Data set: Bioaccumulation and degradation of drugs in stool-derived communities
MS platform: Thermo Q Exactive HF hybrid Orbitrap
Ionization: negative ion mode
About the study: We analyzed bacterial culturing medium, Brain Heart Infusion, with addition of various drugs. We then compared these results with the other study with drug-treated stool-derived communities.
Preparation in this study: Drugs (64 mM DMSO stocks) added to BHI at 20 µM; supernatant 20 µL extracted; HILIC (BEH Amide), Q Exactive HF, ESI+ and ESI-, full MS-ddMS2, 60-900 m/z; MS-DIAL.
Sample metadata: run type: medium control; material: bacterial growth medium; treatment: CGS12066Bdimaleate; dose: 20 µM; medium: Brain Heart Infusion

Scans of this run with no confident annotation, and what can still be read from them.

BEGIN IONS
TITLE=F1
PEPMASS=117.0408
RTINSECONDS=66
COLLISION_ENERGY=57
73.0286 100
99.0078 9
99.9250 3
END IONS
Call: Best ion formula, uncertain: C2H5N4O2-. A better scan would help confirm this. The spectrum may be mixed.
Possible structures for C2H6N4O2 [M-H]- (probability): Biurea, NC(=O)NNC(N)=O 18%; none of these 82%

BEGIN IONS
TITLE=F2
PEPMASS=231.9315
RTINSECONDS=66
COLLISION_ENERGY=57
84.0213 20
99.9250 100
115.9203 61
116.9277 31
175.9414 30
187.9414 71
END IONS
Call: Likely inorganic or metal-containing ion.

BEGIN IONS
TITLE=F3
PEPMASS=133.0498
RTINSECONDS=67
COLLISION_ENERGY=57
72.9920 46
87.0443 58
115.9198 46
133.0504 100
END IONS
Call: Best ion formula, uncertain: C5H9O4-.
Annotated peaks: 133.0504 C5H9O4- precursor; 87.0443 C4H7O2- loss of CH2O2; 72.9920 C2HO3- loss of C3H8O

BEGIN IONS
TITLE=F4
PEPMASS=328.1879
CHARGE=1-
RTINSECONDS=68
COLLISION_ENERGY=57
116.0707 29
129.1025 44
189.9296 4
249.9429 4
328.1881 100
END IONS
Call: Ion formula C15H26N3O5-; adduct and structure open. A better scan would help confirm this.
Annotated peaks: 328.1881 C15H26N3O5- precursor; 129.1025 C6H13N2O-; 116.0707 C5H10NO2-

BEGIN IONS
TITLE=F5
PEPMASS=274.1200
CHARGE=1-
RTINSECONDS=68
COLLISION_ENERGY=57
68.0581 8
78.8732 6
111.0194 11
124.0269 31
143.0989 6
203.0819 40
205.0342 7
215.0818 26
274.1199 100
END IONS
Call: Tentatively Cyclo(S-Phe-S-Gln), NC(=O)CCC1NC(=O)C(Cc2ccccc2)NC1=O or a related isomer (C14H17N3O3, [M-H]-). Likely class: Carboxylic acids and derivatives.
Annotated peaks: 274.1199 C14H16N3O3- precursor; 215.0818 C12H11N2O2- loss of C2H5NO; 203.0819 C11H11N2O2- loss of C3H5NO; 111.0194 C4H3N2O2-
Possible structures for C14H17N3O3 [M-H]- (probability): Cyclo(S-Phe-S-Gln), NC(=O)CCC1NC(=O)C(Cc2ccccc2)NC1=O 69%; none of these 31%

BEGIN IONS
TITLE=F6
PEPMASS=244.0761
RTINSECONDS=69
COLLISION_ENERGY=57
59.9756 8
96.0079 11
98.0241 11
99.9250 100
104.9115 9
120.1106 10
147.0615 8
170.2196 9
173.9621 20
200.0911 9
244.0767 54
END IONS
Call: Best ion formula, uncertain: C9H14N3O3S-. A better scan would help confirm this. Some main peaks are unassigned, so the spectrum may be mixed.

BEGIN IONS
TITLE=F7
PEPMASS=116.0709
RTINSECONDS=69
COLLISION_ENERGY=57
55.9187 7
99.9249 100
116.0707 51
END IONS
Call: Ion formula C5H10NO2-; adduct and structure open. A better scan would help confirm this. The spectrum may be mixed.

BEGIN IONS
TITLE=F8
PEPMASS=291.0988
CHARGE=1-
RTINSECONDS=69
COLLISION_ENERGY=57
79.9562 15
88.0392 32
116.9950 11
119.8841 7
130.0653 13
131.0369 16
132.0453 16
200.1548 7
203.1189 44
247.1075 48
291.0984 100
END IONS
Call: Best ion formula, uncertain: C14H15N2O5-.
Annotated peaks: 291.0984 C14H15N2O5- precursor; 247.1075 C13H15N2O3- loss of CO2; 203.1189 C12H15N2O- loss of C2O4; 132.0453 C8H6NO-; 130.0653 C9H8N-; 116.9950 C2HN2O4-; 88.0392 C3H6NO2-

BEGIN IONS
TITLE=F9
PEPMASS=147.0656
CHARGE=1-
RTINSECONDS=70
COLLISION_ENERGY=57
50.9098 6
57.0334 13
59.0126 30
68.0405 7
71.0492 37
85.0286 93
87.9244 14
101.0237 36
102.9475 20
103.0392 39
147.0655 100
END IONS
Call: Best ion formula, uncertain: C6H11O4-.
Annotated peaks: 147.0655 C6H11O4- precursor; 103.0392 C4H7O3- loss of C2H4O; 101.0237 C4H5O3- loss of C2H6O; 85.0286 C4H5O2- loss of C2H6O2; 71.0492 C4H7O- loss of C2H4O3; 59.0126 C2H3O2- loss of C4H8O2; 57.0334 C3H5O- loss of C3H6O3

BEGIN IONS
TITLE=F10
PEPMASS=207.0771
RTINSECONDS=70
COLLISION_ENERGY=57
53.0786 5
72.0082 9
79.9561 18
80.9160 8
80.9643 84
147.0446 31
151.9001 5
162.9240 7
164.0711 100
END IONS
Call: [M-H]- of C10H12N2O3, probably N-carbamoylphenylalanine, NC(=O)NC(Cc1ccccc1)C(=O)O. Likely class: Carboxylic acids and derivatives.
Annotated peaks: 164.0711 C9H10NO2- loss of HNCO; 147.0446 C9H7O2- loss of CH4N2O; 72.0082 C2H2NO2-
Possible structures for C10H12N2O3 [M-H]- (probability): N-carbamoylphenylalanine, NC(=O)NC(Cc1ccccc1)C(=O)O 76%; none of these 24%

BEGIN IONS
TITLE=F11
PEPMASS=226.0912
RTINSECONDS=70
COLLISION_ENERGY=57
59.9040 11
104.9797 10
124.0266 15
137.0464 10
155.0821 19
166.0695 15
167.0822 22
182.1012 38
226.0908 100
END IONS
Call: Best ion formula, uncertain: C7H16NO7-. A better scan would help confirm this.

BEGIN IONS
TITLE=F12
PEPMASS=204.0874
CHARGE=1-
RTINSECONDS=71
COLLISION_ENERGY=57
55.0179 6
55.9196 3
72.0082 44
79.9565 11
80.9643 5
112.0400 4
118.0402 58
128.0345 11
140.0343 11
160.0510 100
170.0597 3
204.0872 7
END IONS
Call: Ion formula C8H14NO5-; adduct and structure open. Some main peaks are unassigned, so the spectrum may be mixed. The spectrum may be mixed.

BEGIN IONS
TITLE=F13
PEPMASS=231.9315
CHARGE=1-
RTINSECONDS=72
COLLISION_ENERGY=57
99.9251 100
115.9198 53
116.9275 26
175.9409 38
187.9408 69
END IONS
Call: Likely inorganic or metal-containing ion.

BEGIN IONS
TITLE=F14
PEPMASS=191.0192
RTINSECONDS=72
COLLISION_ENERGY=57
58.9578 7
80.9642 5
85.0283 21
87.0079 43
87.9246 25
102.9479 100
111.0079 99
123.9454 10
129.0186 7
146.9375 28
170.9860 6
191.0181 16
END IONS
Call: [M-H]- of C6H8O7: Citric acid, O=C(O)CC(O)(CC(=O)O)C(=O)O. Likely class: Carboxylic acids and derivatives. The spectrum may be mixed.
Annotated peaks: 191.0181 C6H7O7- precursor; 129.0186 C5H5O4- loss of CH2O3; 111.0079 C5H3O3- loss of CH4O4; 87.0079 C3H3O3-; 85.0283 C4H5O2-
Possible structures for C6H8O7 [M-H]- (probability): Citric acid, O=C(O)CC(O)(CC(=O)O)C(=O)O 93%; none of these 7%

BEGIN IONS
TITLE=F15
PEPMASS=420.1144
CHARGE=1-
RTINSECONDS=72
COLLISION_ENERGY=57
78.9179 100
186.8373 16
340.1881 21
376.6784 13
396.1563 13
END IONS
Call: Best ion formula, uncertain: C17H23BrN7O-. A better scan would help confirm this.
Annotated peaks: 340.1881 C17H22N7O- loss of HBr; 78.9179 Br-

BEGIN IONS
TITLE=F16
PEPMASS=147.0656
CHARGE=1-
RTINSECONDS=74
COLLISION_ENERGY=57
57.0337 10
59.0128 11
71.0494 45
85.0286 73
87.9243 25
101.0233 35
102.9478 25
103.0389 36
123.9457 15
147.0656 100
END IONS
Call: Best ion formula, uncertain: C6H11O4-.
Annotated peaks: 147.0656 C6H11O4- precursor; 103.0389 C4H7O3- loss of C2H4O; 101.0233 C4H5O3- loss of C2H6O; 85.0286 C4H5O2- loss of C2H6O2; 71.0494 C4H7O- loss of C2H4O3; 59.0128 C2H3O2- loss of C4H8O2; 57.0337 C3H5O- loss of C3H6O3

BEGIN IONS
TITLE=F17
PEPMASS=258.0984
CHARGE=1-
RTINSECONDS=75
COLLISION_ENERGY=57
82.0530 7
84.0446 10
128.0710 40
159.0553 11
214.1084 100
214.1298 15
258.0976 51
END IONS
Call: Best ion formula, uncertain: C11H16NO6-.
Annotated peaks: 258.0976 C11H16NO6- precursor; 214.1084 C10H16NO4- loss of CO2; 128.0710 C6H10NO2-; 84.0446 C4H6NO-
Possible structures for C11H17NO6 [M-H]- (probability): 2-(oxane-2-carbonylamino)pentanedioic acid, O=C(O)CCC(NC(=O)C1CCCCO1)C(=O)O 5%; O=C(O)CCC(C(=O)O)N1CCCCC1C(=O)O (in silico) 4%; 2-[(2-methyloxolane-2-carbonyl)amino]pentanedioic acid, CC1(C(=O)NC(CCC(=O)O)C(=O)O)CCCO1 4%; none of these 87%

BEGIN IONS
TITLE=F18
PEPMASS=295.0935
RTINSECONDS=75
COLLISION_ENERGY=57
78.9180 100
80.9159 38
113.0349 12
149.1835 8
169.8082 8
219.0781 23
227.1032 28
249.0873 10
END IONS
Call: Best ion formula, uncertain: C13H15N2O6-. Some main peaks are unassigned, so the spectrum may be mixed.

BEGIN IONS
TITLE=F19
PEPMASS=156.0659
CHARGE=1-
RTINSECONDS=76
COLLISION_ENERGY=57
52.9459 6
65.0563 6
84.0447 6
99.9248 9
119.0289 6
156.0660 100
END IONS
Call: Best ion formula, uncertain: C7H10NO3-. A better scan would help confirm this.
